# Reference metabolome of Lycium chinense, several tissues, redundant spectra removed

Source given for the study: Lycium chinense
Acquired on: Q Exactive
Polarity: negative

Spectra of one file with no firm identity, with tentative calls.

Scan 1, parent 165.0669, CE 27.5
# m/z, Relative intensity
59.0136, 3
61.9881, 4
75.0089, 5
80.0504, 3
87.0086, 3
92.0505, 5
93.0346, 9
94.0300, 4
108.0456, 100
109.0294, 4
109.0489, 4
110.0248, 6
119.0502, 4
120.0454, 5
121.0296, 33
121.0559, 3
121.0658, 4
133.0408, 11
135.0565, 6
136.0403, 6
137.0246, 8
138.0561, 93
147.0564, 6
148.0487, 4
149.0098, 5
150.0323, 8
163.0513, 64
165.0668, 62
Tentatively 5-(hydroxymethyl)-4-methanimidoyl-2-methylpyridin-3-ol, Cc1ncc(CO)c(C=N)c1O (C8H10N2O2, [M-H]-). (p = 0.65).
Chance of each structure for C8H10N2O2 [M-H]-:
5-(hydroxymethyl)-4-methanimidoyl-2-methylpyridin-3-ol, Cc1ncc(CO)c(C=N)c1O, p=0.65
N-(2-hydroxyethyl)pyridine-3-carboxamide, O=C(NCCO)c1cccnc1, p=0.11
Cc1ncc(CO)c2c1ONC2, p=0.03
none of these, p=0.21
Annotated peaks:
92.0505 C6H6N- loss of C2H3NO2
93.0346 C6H5O- loss of C2H4N2O
94.0300 C5H4NO- loss of C3H5NO
108.0456 C6H6NO- loss of C2H3NO
109.0294 C6H5O2- loss of C2H4N2
110.0248 C5H4NO2- loss of C3H5N
120.0454 C7H6NO- loss of CH3NO
121.0296 C7H5O2- loss of CH4N2
133.0408 C7H5N2O- loss of CH4O
135.0565 C7H7N2O- loss of CH2O
136.0403 C7H6NO2- loss of CH3N
138.0561 C7H8NO2- loss of HCN
147.0564 C8H7N2O- loss of H2O
165.0668 C8H9N2O2- (precursor)

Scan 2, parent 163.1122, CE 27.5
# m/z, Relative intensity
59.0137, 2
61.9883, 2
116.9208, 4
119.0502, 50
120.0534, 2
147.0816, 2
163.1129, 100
C11H15O-; most likely C11H16O as [M-H]-. No structure assigned. (p = 0.90).
Chance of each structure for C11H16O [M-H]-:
2-(1-Methylbutyl)phenol, CCCC(C)c1ccccc1O, p=0.16
none of these, p=0.84
Annotated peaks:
119.0502 C8H7O- loss of C3H8
147.0816 C10H11O- loss of CH4
163.1129 C11H15O- (precursor)

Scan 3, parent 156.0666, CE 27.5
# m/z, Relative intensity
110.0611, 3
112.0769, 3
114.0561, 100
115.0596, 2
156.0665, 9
Likely N-acetylproline, CC(=O)N1CCCC1C(=O)O (C7H11NO3, [M-H]-). (p = 0.86).
Chance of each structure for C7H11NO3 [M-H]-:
N-acetylproline, CC(=O)N1CCCC1C(=O)O, p=0.86
none of these, p=0.14
Annotated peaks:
114.0561 C5H8NO2- loss of C2H2O
156.0665 C7H10NO3- (precursor)

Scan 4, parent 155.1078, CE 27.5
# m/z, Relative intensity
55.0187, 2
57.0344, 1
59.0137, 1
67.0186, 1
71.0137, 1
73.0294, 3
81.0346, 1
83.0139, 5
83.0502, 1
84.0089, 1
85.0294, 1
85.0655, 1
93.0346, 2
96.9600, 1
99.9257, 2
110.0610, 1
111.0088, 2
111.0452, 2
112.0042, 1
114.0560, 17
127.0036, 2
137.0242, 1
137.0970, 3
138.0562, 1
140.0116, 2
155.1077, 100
Ion formula probably C9H15O2-. The call may need more than this one scan.

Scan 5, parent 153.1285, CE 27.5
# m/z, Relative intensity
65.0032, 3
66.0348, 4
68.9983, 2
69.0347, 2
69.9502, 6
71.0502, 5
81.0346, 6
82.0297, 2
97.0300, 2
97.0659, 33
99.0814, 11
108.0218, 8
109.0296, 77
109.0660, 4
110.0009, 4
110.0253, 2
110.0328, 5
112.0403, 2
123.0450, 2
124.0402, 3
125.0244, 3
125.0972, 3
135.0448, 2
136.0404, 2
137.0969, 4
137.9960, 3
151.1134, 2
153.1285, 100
C10H17O-; most likely C10H18O as [M-H]-. No structure assigned.

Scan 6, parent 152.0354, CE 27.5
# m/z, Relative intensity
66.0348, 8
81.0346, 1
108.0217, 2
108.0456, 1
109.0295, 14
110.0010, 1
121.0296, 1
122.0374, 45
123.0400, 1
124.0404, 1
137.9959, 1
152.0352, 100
The ion is C7H6NO3-.

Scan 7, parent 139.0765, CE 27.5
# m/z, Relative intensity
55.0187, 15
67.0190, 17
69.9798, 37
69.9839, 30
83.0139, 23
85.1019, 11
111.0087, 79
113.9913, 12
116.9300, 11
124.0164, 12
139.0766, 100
C8H11O2-; most likely C8H12O2 as [M-H]-. No structure assigned.

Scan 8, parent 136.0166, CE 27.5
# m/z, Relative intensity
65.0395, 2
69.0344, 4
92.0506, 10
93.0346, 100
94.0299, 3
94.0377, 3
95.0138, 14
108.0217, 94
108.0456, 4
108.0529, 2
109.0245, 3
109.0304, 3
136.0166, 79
Losses from the precursor: CO to 108.0217. Fragments with one fitting formula: 95.0138 C5H3O2-.

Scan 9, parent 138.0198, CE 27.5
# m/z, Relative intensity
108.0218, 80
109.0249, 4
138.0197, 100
C6H4NO3-; most likely C6H5NO3 as [M-H]-. No structure assigned.

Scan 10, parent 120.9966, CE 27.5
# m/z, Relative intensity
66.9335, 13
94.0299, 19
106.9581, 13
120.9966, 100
Ion formula probably C3H5O3S-.

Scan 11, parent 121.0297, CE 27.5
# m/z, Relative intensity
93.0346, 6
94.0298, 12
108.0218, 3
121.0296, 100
C7H5O2-; most likely C7H6O2 as [M-H]-. No structure assigned.

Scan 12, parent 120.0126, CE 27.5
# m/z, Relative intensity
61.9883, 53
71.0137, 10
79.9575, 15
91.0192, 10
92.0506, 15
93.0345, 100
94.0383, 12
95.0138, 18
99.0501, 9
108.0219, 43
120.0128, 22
Ion formula probably C3H6NO2S-.

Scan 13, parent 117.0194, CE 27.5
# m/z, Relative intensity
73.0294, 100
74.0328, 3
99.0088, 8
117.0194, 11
Likely Succinic acid, O=C(O)CCC(=O)O (C4H6O4, [M-H]-). (p = 0.73).
Chance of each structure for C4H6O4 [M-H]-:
Succinic acid, O=C(O)CCC(=O)O, p=0.73
none of these, p=0.27
Annotated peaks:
73.0294 C3H5O2- loss of CO2
99.0088 C4H3O3- loss of H2O
117.0194 C4H5O4- (precursor)

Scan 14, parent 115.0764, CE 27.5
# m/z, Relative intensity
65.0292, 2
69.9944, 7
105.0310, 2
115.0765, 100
The ion is C6H11O2-.

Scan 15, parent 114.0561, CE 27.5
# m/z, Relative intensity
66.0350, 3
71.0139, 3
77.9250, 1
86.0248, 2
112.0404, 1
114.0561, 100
Losses from the precursor: C2H4 to 86.0248. Ranked ion formulas (unconfirmed): C5H8NO2-, score 0.82. If right, neutral C5H9NO2, [M-H]-. Assuming C5H8NO2-: fragment formulas: 86.0248 C3H4NO2-, 71.0139 C3H3O2-, 66.0350 C4H4N-.

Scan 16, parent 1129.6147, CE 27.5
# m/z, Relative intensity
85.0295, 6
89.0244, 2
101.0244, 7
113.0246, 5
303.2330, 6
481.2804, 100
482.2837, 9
Fragments with one fitting formula: 101.0244 C4H5O3-, 85.0295 C4H5O2-.

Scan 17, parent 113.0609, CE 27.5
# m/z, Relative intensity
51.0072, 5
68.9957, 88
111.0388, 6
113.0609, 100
C6H9O2-; most likely C6H10O2 as [M-H]-. No structure assigned.

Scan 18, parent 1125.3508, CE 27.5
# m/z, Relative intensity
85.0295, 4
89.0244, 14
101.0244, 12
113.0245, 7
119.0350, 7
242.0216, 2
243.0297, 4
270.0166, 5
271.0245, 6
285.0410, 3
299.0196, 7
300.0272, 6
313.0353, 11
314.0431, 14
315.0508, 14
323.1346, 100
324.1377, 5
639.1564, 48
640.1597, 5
Fragments with one fitting formula: 113.0245 C5H5O3-, 101.0244 C4H5O3-, 89.0244 C3H5O3-.

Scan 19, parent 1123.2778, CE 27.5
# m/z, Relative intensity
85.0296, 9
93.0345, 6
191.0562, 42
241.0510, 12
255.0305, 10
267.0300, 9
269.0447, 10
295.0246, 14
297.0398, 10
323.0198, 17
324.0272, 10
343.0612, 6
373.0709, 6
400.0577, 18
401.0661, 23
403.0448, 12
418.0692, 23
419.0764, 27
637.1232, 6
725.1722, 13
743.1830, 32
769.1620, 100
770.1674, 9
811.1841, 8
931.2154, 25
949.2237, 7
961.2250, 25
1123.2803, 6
Ion formula probably C49H55O30-. (p = 0.59).
Annotated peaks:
85.0296 C4H5O2-
93.0345 C6H5O-
191.0562 C7H11O6-
241.0510 C14H9O4-
343.0612 C21H11O5-
418.0692 C23H14O8-•
637.1232 C31H25O15-
725.1722 C35H33O17-
743.1830 C35H35O18-
769.1620 C36H33O19-
931.2154 C42H43O24- loss of C7H12O6
1123.2803 C49H55O30- (precursor)
